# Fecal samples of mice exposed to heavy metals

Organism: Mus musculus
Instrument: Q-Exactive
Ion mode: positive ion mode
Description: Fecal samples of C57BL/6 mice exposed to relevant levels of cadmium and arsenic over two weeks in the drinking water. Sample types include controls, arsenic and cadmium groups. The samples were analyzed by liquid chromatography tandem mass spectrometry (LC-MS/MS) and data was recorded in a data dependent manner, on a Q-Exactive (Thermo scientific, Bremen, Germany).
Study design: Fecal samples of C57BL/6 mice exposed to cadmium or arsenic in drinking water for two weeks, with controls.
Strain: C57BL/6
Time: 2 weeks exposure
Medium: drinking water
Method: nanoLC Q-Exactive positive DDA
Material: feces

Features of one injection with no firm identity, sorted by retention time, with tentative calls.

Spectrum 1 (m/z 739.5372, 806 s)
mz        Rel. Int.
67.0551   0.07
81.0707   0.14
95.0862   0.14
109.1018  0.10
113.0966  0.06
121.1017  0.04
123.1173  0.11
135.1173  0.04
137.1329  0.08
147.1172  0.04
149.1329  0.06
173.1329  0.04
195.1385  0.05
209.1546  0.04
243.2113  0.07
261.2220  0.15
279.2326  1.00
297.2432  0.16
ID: Tentative formulas, best first: C42H75O10+, score 0.66. The first would be C42H74O10 as [M+H]+. Assuming C42H75O10+: peaks explained: 297.2432 C18H33O3+, 279.2326 C18H31O2+, 261.2220 C18H29O+, 243.2113 C18H27+, 209.1546 C13H21O2+, 195.1385 C12H19O2+, 149.1329 C11H17+, 137.1329 C10H17+, 123.1173 C9H15+, 113.0966 C7H13O+, 109.1018 C8H13+, 95.0862 C7H11+, 81.0707 C6H9+, 67.0551 C5H7+. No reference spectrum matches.

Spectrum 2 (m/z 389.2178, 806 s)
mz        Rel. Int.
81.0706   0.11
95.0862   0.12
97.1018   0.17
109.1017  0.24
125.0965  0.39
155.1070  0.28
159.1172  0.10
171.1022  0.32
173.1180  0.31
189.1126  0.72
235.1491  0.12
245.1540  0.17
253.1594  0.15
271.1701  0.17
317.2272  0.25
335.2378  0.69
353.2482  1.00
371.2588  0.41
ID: By mass alone: 159.1172 C12H15+, 109.1017 C8H13+, 97.1018 C7H13+, 95.0862 C7H11+, 81.0706 C6H9+. Formula: undetermined. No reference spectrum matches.

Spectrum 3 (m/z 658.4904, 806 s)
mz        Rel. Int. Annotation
81.0706   0.17      C6H9+
86.0971   0.58      C5H12N+
95.0862   0.18      C7H11+
109.1017  0.11      C8H13+
113.0966  0.13      C7H13O+
123.1173  0.11      C9H15+
132.1023  0.72      C6H14NO2+
133.1014  0.12      C10H13+
135.1171  0.13      C10H15+
149.1328  0.17      C11H17+
177.1278  0.17      C12H17O+
261.2220  0.15      C18H29O+
262.2170  0.14      C17H28NO+
279.2325  1.00      C18H31O2+
280.2300  0.10
297.2434  0.10      C18H33O3+
308.2225  0.15      C18H30NO3+
326.2333  0.12      C18H32NO4+
ID: Tentative composition C36H68NO9+.

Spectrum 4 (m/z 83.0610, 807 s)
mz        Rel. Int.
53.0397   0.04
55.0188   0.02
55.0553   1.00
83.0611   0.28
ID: Likely formula C4H6N2 ([M+H]+, ion C4H7N2+).

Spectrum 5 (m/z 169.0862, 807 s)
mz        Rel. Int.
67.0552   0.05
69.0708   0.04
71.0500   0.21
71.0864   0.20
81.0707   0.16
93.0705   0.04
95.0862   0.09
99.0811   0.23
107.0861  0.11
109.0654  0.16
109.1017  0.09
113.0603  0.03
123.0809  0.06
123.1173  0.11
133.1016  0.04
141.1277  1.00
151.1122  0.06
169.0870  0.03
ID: Composition C9H13O3+; not identified further. Much of the strong signal is not assigned to this ion.

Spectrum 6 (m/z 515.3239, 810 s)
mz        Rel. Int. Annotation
86.0972   0.08      C5H12N+
112.1126  0.33      C7H14N+
116.0711  0.14      C5H10NO2+
146.0967  0.06      C10H12N+
229.1552  0.07      C11H21N2O3+
231.1859  0.02
259.1809  1.00      C16H23N2O+
260.1844  0.03
287.1761  0.28      C17H23N2O2+
ID: Likely formula C28H42N4O5 ([M+H]+, ion C28H43N4O5+).

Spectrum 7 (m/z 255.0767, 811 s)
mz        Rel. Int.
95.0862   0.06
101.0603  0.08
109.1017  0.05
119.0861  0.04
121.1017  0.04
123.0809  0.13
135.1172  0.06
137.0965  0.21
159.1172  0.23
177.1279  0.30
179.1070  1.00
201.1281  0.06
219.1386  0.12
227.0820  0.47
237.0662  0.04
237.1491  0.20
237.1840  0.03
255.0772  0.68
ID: Tentative composition C14H11N2O3+. This spectrum alone may not be enough to confirm it. Much of the strong signal is not assigned to this ion.

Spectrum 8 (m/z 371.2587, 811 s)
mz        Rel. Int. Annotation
73.0477   0.24
81.0707   0.11      C6H9+
91.0582   0.31
95.0862   0.13      C7H11+
97.0654   0.10      C6H9O+
107.0862  0.10      C8H11+
109.1018  0.11      C8H13+
121.1017  0.11      C9H13+
123.0809  0.15      C8H11O+
125.0966  0.11      C8H13O+
211.1487  0.11      C16H19+
229.1594  0.19      C16H21O+
243.1750  0.12      C17H23O+
285.0105  0.31
335.2384  0.53      C24H31O+
353.2492  1.00      C24H33O2+
355.0708  0.10
371.2608  0.54      C24H35O3+ precursor
ID: Likely formula C24H38O5 ([M+H-2H2O]+, ion C24H35O3+). Class: Steroids and steroid derivatives.

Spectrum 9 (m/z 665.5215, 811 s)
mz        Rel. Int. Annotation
67.0551   0.07      C5H7+
81.0706   0.14      C6H9+
95.0862   0.15      C7H11+
109.1017  0.10      C8H13+
113.0966  0.08      C7H13O+
121.1016  0.05      C9H13+
123.1173  0.11      C9H15+
137.1329  0.09      C10H17+
147.1172  0.04      C11H15+
149.0601  0.05      C9H9O2+
149.1329  0.06      C11H17+
195.1385  0.05      C12H19O2+
209.1543  0.04
243.2112  0.07      C18H27+
261.2219  0.16      C18H29O+
279.2325  1.00      C18H31O2+
280.2360  0.04
297.2432  0.13      C18H33O3+
ID: Tentative composition C36H73O10+.

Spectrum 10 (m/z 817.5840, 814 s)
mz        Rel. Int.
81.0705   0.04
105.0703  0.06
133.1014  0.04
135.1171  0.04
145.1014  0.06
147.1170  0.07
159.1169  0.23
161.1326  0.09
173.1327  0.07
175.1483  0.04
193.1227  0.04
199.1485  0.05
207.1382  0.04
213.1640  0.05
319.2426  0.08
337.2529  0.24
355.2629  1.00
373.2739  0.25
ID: Composition C48H81O10+; not identified further.

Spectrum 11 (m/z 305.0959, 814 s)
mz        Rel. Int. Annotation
81.0707   0.07      C6H9+
95.0862   0.08      C7H11+
107.0861  0.06      C8H11+
109.1018  0.07      C8H13+
121.1018  0.08      C9H13+
151.0759  0.27      C9H11O2+
189.0907  0.07
202.1107  0.06
205.0802  0.27      C11H13N2S+
215.1187  0.15      C13H15N2O+
220.0797  0.26      C12H14NOS+
231.0591  0.24      C12H11N2OS+
233.0749  0.47      C12H13N2OS+
245.0750  0.27      C13H13N2OS+
259.0888  0.28
261.1064  0.85      C14H17N2OS+
290.0730  0.13      C14H14N2O3S+•
305.0965  1.00      C15H17N2O3S+ precursor
ID: Likely formula C15H16N2O3S ([M+H]+, ion C15H17N2O3S+).

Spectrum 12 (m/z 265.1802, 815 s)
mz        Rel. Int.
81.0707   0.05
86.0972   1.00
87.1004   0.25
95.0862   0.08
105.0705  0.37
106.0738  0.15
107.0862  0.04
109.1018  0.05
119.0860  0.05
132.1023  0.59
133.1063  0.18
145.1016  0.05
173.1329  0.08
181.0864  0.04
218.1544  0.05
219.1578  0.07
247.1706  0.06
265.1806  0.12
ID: By mass alone: 173.1329 C13H17+, 145.1016 C11H13+, 105.0705 C8H9+, 95.0862 C7H11+, 86.0972 C5H12N+, 81.0707 C6H9+. Formula: undetermined. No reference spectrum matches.

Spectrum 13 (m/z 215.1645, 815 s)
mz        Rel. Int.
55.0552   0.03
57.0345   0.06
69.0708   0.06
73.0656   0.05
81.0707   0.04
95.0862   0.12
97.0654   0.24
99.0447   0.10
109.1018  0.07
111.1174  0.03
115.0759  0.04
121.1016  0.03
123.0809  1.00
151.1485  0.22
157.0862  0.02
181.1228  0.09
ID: Likely formula C12H22O3 ([M+H]+, ion C12H23O3+). Much of the strong signal is not assigned to this ion.

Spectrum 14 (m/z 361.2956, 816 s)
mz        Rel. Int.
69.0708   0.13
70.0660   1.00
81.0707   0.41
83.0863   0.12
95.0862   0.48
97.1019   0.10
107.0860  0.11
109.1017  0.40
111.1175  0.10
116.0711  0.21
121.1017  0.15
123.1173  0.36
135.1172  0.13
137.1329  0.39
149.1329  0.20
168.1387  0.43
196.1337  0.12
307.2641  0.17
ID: Neutral losses: 3 H2O to 307.2641. By mass alone: 149.1329 C11H17+, 137.1329 C10H17+, 135.1172 C10H15+, 123.1173 C9H15+, 121.1017 C9H13+, 116.0711 C5H10NO2+, 111.1175 C8H15+, 109.1017 C8H13+, 107.0860 C8H11+, 97.1019 C7H13+, 95.0862 C7H11+, 83.0863 C6H11+, 81.0707 C6H9+, 70.0660 C4H8N+, 69.0708 C5H9+. Formula: undetermined. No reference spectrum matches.

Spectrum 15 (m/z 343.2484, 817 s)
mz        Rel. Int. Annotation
67.0551   0.39      C5H7+
69.0708   0.20      C5H9+
81.0707   0.86      C6H9+
83.0863   0.20      C6H11+
93.0706   0.22      C7H9+
95.0862   1.00      C7H11+
97.1018   0.14      C7H13+
107.0862  0.22      C8H11+
109.1017  0.57      C8H13+
119.0861  0.15      C9H11+
121.1017  0.34      C9H13+
123.1174  0.24      C9H15+
133.1016  0.17      C10H13+
135.1172  0.27      C10H15+
147.1173  0.24      C11H15+
149.1329  0.18      C11H17+
161.1329  0.22      C12H17+
240.2324  0.15
ID: Likely formula C19H34O5 ([M+H]+, ion C19H35O5+).

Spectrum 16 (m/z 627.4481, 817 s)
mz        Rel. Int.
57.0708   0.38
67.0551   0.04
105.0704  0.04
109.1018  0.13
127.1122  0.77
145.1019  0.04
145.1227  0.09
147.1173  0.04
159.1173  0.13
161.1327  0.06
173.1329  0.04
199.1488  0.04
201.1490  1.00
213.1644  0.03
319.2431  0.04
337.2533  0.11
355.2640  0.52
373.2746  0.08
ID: By mass alone: 161.1327 C12H17+, 159.1173 C12H15+, 109.1018 C8H13+, 57.0708 C4H9+. Formula: undetermined. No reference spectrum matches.

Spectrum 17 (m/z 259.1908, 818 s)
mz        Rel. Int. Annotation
67.0552   0.30      C5H7+
69.0708   0.33      C5H9+
79.0551   0.26      C6H7+
81.0707   0.71      C6H9+
93.0707   0.53      C7H9+
95.0863   0.65      C7H11+
107.0863  0.40      C8H11+
109.1018  0.34      C8H13+
111.0447  0.27      C6H7O2+
121.0654  0.36      C8H9O+
121.1017  0.76      C9H13+
123.1174  1.00      C9H15+
129.0552  0.28      C6H9O3+
135.1173  0.30      C10H15+
149.0602  0.78
163.1487  0.51      C12H19+
177.1646  0.51      C13H21+
187.1487  0.28      C14H19+
ID: Likely formula C14H26O4 ([M+H]+, ion C14H27O4+).

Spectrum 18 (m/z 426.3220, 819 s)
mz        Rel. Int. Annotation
81.0707   0.05      C6H9+
105.0705  0.06      C8H9+
133.1016  0.06      C10H13+
135.1173  0.05      C10H15+
145.1016  0.07      C11H13+
147.1172  0.09      C11H15+
149.1330  0.05      C11H17+
159.1173  0.24      C12H15+
161.1329  0.10      C12H17+
173.1330  0.08      C13H17+
175.1487  0.05      C13H19+
199.1488  0.07      C15H19+
207.1384  0.05      C13H19O2+
213.1645  0.07      C16H21+
319.2429  0.09
337.2535  0.25      C24H33O+
355.2639  1.00      C24H35O2+
373.2747  0.19      C24H37O3+
ID: [M+NH4]+ of C24H40O5, probably Muricholic acid, CC(CCC(=O)O)C1CCC2C3C(O)C(O)C4CC(O)CCC4(C)C3CCC12C. Class: Steroids and steroid derivatives.
Candidates for C24H40O5 [M+NH4]+, with the chance of each: Muricholic acid, CC(CCC(=O)O)C1CCC2C3C(O)C(O)C4CC(O)CCC4(C)C3CCC12C (0.73); CC(CCC(=O)O)C1CCC2C3C(O)CC4CC(O)CCC4(C)C3C(O)CC12C (0.05); none of these (0.22)

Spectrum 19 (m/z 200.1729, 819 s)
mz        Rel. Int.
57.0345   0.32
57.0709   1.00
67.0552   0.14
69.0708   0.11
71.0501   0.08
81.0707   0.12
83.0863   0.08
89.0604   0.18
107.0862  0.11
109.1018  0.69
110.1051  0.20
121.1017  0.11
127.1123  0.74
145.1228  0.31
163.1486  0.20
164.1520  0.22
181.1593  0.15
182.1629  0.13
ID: Composition C12H23O2+; not identified further. The selected precursor is its M+1 isotope peak.

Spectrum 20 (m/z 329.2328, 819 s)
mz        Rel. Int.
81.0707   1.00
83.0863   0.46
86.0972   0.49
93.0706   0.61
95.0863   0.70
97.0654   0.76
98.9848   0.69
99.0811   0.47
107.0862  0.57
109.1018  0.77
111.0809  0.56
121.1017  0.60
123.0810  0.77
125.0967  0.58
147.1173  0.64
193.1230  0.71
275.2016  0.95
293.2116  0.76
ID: Neutral losses: 2 H2O to 293.2116, 3 H2O to 275.2016. By mass alone: 125.0967 C8H13O+, 123.0810 C8H11O+, 121.1017 C9H13+, 111.0809 C7H11O+, 109.1018 C8H13+, 107.0862 C8H11+, 99.0811 C6H11O+, 97.0654 C6H9O+, 95.0863 C7H11+, 93.0706 C7H9+, 86.0972 C5H12N+, 83.0863 C6H11+, 81.0707 C6H9+. Formula: undetermined. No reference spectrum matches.

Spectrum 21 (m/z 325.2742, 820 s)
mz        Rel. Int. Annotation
81.0707   0.77      C6H9+
93.0706   0.48      C7H9+
95.0863   0.84      C7H11+
99.0811   0.50      C6H11O+
109.1018  0.70      C8H13+
119.0860  0.48      C9H11+
121.1017  0.50      C9H13+
123.0809  0.90      C8H11O+
123.1174  0.42      C9H15+
133.1016  0.44      C10H13+
147.1172  0.87      C11H15+
159.1172  0.41      C12H15+
189.1641  0.39
203.1801  0.58
261.1856  0.46
271.1702  0.65
289.1808  1.00
289.2527  0.92      C20H33O+
ID: Tentative composition C20H37O3+.

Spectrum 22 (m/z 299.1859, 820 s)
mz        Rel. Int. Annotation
71.0864   0.37      C5H11+
81.0707   0.64      C6H9+
93.0705   0.63      C7H9+
95.0862   0.79      C7H11+
97.0655   0.47      C6H9O+
99.0811   0.59      C6H11O+
107.0862  0.57      C8H11+
109.1018  0.64      C8H13+
113.0603  0.41      C6H9O2+
119.0861  0.52      C9H11+
121.1018  1.00      C9H13+
123.0809  0.95      C8H11O+
125.0603  0.48      C7H9O2+
133.1015  0.40      C10H13+
135.1171  0.41      C10H15+
141.0914  0.41      C8H13O2+
245.1541  0.50      C16H21O2+
263.1638  0.39
ID: Likely formula C16H26O5 ([M+H]+, ion C16H27O5+). This scan alone may not settle the call.
Candidates for C16H26O5 [M+H]+, with the chance of each: CC1CCC2(C)C(C)C(O)OC3OC4(C)CCC1C32OO4 (0.08); CC1CCC2C(C)C(O)OC3OC4(C)CCC1C32COO4 (0.03); CC1CCC2C(C)C(CO)OC3OC4(C)CCC1C32OO4 (0.03); none of these (0.86)

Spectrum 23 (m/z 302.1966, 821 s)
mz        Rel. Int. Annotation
69.0708   0.09      C5H9+
81.0706   0.12      C6H9+
93.0706   0.09      C7H9+
95.0863   0.22      C7H11+
97.0655   0.45      C6H9O+
99.0448   1.00      C5H7O2+
99.0811   0.15      C6H11O+
101.0604  0.08      C5H9O2+
107.0862  0.13      C8H11+
109.1018  0.20      C8H13+
113.0603  0.21      C6H9O2+
115.0759  0.14      C6H11O2+
121.1017  0.15      C9H13+
123.0809  0.08      C8H11O+
125.0966  0.08      C8H13O+
127.0759  0.15      C7H11O2+
157.0864  0.20      C8H13O3+
191.1068  0.09      C12H15O2+
ID: Likely formula C15H24O5 ([M+NH4]+, ion C15H28NO5+).

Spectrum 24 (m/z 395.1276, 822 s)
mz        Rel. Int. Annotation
69.0707   0.06      C5H9+
81.0707   0.15      C6H9+
86.0972   0.10      C5H12N+
93.0705   0.08      C7H9+
95.0862   0.08      C7H11+
107.0861  0.08      C8H11+
109.1018  0.06      C8H13+
121.1017  0.07      C9H13+
123.0810  0.07      C8H11O+
131.0859  0.06      C10H11+
145.1015  0.06      C11H13+
157.1016  0.09      C12H13+
236.0382  1.00      C11H10NO3S+
238.0539  0.06      C11H12NO3S+
259.1701  0.60      C17H23O2+
281.0601  0.08      C12H13N2O4S+
321.1277  0.46      C16H21N2O3S+
349.1227  0.41      C17H21N2O4S+
ID: Likely formula C18H22N2O6S ([M+H]+, ion C18H23N2O6S+). This scan alone may not settle the call.

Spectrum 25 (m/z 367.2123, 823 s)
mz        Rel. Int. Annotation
81.0707   0.36      C6H9+
93.0706   0.29      C7H9+
95.0862   0.43      C7H11+
97.0654   0.24      C6H9O+
105.0706  0.28      C8H9+
107.0862  0.47      C8H11+
109.0655  0.35      C7H9O+
109.1017  0.40      C8H13+
119.0861  0.30      C9H11+
121.1018  0.35      C9H13+
123.0810  0.63      C8H11O+
133.1018  0.33      C10H13+
137.0965  1.00      C9H13O+
145.1019  0.23      C11H13+
159.1172  0.26      C12H15+
165.0916  0.35      C10H13O2+
179.1071  0.27      C11H15O2+
303.1964  0.23      C19H27O3+
ID: Tentative composition C20H31O6+.
